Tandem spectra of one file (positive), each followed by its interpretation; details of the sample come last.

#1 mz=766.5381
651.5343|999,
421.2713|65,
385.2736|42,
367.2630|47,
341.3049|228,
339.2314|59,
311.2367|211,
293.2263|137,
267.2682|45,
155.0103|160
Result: Fragment formulas: 421.2713 C21H42O6P+, 341.3049 C21H41O3+, 339.2314 C23H31O2+, 311.2367 C22H31O+, 293.2263 C22H29+, 155.0103 C3H8O5P+. Ion formula probably C43H77NO8P+. Class: Glycerophospholipids. RT 14.0 min.

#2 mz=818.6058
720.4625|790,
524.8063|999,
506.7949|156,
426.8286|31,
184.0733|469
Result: Ion formula probably C48H85NO7P+. Some main peaks are unassigned, so the spectrum may be mixed. RT 14.0 min.

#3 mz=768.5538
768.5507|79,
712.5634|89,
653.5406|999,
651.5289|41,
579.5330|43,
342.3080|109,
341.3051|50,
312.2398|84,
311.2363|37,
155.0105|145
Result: Ion formula C43H79NO8P+; adduct and structure open. This scan alone may not settle the call. RT 14.0 min.

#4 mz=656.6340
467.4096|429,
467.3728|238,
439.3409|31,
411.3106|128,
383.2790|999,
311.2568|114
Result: Likely inorganic or metal-containing ion. This scan alone may not settle the call. RT 14.0 min.

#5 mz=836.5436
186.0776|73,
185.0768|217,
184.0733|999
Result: C46H79NO10P+; most likely C46H78NO10P as [M+H]+. No structure assigned. RT 14.1 min.

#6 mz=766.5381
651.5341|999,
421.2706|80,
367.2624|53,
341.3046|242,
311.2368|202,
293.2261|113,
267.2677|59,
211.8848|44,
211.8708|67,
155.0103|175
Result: Main product ions: 341.3046 C21H41O3+, 311.2368 C22H31O+, 293.2261 C22H29+, 155.0103 C3H8O5P+. Ion formula probably C43H77NO8P+. RT 14.1 min.

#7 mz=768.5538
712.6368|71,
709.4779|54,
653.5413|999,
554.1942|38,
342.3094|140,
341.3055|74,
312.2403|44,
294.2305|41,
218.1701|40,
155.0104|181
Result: Ion formula C43H79NO8P+; adduct and structure open. This scan alone may not settle the call. RT 14.1 min.

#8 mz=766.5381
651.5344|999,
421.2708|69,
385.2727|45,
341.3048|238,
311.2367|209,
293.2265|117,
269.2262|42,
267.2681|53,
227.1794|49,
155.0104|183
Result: Peaks explained: 341.3048 C21H41O3+, 311.2367 C22H31O+, 155.0104 C3H8O5P+. Ion formula probably C43H77NO8P+. RT 14.1 min.

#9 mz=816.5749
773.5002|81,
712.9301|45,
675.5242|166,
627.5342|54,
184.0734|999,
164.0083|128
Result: Tentatively the lipid PS 38:2 (C44H82NO10P, [M+H]+). This spectrum alone may not be enough to confirm it. RT 14.2 min.

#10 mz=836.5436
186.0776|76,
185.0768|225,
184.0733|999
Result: C46H79NO10P+; most likely C46H78NO10P as [M+H]+. No structure assigned. RT 14.2 min.

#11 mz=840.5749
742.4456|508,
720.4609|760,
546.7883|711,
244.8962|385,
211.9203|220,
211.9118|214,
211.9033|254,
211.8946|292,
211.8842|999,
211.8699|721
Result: Ion formula probably C46H83NO10P+. Some main peaks are unassigned, so the spectrum may be mixed. RT 14.2 min.

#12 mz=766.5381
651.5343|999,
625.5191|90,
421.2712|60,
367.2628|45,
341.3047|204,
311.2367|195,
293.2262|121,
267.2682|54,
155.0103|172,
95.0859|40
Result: Peaks explained: 341.3047 C21H41O3+, 311.2367 C22H31O+. Ion formula probably C43H77NO8P+. RT 14.2 min.

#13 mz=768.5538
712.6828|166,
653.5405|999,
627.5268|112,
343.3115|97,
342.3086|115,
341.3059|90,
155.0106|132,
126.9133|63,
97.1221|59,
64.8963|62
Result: Assigned ions: 341.3059 C21H41O3+, 155.0106 C3H8O5P+. Ion formula C43H79NO8P+; adduct and structure open. RT 14.2 min.

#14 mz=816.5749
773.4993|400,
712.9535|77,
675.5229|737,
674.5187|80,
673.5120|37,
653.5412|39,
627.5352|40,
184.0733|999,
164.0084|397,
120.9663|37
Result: Ion formula probably C44H83NO10P+. This spectrum alone may not be enough to confirm it. RT 14.2 min.

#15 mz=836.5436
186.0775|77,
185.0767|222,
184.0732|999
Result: C46H79NO10P+; most likely C46H78NO10P as [M+H]+. No structure assigned. RT 14.2 min.

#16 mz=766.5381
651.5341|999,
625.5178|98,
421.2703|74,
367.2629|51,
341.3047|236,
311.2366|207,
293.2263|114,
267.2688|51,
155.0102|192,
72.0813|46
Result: Peaks explained: 341.3047 C21H41O3+, 311.2366 C22H31O+, 293.2263 C22H29+, 155.0102 C3H8O5P+. Ion formula probably C43H77NO8P+. RT 14.2 min.

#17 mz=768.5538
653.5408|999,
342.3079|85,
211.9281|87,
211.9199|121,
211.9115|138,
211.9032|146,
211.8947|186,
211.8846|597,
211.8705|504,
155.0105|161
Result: Ion formula probably C43H79NO8P+. Some main peaks are unassigned, so the spectrum may be mixed. RT 14.3 min.

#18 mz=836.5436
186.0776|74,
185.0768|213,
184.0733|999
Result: C46H79NO10P+; most likely C46H78NO10P as [M+H]+. No structure assigned. RT 14.3 min.

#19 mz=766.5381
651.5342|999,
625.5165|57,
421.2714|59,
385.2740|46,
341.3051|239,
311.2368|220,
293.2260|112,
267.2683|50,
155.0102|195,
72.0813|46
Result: Assigned ions: 341.3051 C21H41O3+, 311.2368 C22H31O+, 155.0102 C3H8O5P+. Ion formula probably C43H77NO8P+. RT 14.3 min.

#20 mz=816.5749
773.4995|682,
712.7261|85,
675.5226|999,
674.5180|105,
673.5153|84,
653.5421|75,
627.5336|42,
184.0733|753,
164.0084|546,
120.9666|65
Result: Ion formula probably C44H83NO10P+. This scan alone may not settle the call. RT 14.3 min.

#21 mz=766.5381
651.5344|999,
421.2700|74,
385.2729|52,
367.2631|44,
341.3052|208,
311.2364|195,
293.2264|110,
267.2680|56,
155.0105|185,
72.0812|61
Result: Peaks explained: 367.2631 C25H35O2+, 341.3052 C21H41O3+, 311.2364 C22H31O+, 293.2264 C22H29+, 267.2680 C18H35O+, 155.0105 C3H8O5P+. Ion formula probably C43H77NO8P+. RT 14.3 min.

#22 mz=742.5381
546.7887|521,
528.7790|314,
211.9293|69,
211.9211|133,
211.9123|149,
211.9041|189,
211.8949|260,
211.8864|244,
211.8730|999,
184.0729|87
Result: Ion formula probably C41H77NO8P+. This scan alone may not settle the call. Some main peaks are unassigned, so the spectrum may be mixed. RT 14.4 min.

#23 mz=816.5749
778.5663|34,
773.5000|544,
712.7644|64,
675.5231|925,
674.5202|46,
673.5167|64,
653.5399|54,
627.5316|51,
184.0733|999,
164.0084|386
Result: Ion formula probably C44H83NO10P+. This scan alone may not settle the call. RT 14.4 min.

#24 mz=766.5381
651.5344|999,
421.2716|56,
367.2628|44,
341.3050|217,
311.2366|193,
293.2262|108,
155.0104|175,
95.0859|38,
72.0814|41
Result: Fragments: 341.3050 C21H41O3+, 311.2366 C22H31O+. Ion formula probably C43H77NO8P+. RT 14.4 min.

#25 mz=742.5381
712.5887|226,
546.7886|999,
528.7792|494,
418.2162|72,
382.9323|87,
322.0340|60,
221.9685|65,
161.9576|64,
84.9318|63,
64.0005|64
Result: Ion formula probably C41H77NO8P+. This scan alone may not settle the call. Some main peaks are unassigned, so the spectrum may be mixed. RT 14.4 min.

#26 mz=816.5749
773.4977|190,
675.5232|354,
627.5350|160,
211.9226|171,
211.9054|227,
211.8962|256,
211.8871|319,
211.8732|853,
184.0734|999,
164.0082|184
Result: Tentatively the lipid PC 36:3;O2 (C44H82NO10P, [M+H]+). Some main peaks are unassigned, so the spectrum may be mixed. RT 14.4 min.

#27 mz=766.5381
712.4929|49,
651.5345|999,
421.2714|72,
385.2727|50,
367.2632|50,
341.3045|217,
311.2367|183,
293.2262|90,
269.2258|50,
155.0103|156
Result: Fragment formulas: 341.3045 C21H41O3+, 311.2367 C22H31O+, 293.2262 C22H29+, 155.0103 C3H8O5P+. Ion formula probably C43H77NO8P+. RT 14.4 min.

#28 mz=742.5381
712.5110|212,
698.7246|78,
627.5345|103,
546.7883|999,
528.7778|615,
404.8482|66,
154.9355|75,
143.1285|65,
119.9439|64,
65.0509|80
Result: Ion formula probably C41H77NO8P+. This scan alone may not settle the call. Some main peaks are unassigned, so the spectrum may be mixed. RT 14.4 min.

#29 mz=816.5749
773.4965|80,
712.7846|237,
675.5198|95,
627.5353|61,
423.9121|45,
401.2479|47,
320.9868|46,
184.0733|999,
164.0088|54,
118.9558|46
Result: Main product ions: 675.5198 C41H71O7+, 627.5353 C41H71O4+, 401.2479 C28H33O2+. Probably PC 36:3;O2, C44H82NO10P, as [M+H]+. RT 14.5 min.

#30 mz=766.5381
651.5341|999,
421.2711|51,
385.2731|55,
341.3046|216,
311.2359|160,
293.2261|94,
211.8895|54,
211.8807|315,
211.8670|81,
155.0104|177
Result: Fragment formulas: 421.2711 C21H42O6P+, 385.2731 C25H37O3+, 341.3046 C21H41O3+, 293.2261 C22H29+, 155.0104 C3H8O5P+. Ion formula probably C43H77NO8P+. Class: Glycerophospholipids. RT 14.5 min.

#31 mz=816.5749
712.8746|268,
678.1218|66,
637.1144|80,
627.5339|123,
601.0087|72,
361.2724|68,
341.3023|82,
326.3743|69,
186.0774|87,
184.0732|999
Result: Probably PC 36:3;O2, C44H82NO10P, as [M+H]+. RT 14.5 min.

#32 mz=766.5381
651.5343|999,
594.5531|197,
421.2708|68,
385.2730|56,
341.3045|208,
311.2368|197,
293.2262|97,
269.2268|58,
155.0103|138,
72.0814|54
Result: Fragment formulas: 341.3045 C21H41O3+, 311.2368 C22H31O+. Ion formula probably C43H77NO8P+. Class: Glycerophospholipids. RT 14.5 min.

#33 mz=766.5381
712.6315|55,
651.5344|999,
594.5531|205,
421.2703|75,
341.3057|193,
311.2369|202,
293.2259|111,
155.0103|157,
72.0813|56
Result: Peaks explained: 341.3057 C21H41O3+, 311.2369 C22H31O+, 293.2259 C22H29+, 155.0103 C3H8O5P+. Ion formula probably C43H77NO8P+. RT 14.6 min.

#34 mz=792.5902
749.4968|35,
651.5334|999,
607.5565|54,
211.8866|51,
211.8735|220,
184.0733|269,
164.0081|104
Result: Tentatively the lipid PC O-38:6 (C46H82NO7P, [M+H]+). RT 14.6 min.

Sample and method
Species: Saccharomyces cerevisiae
MS platform: Q Exactive
Method: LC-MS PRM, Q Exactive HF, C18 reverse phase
Material: yeast lipid extract spiked with target lipid standards
Project: MetaboLights MTBLS1376 - GNPS LipidCreator workbench to probe the lipidomic landscape - Targeted lipidomics analysis of S. cerevisiae to determine true and false identification
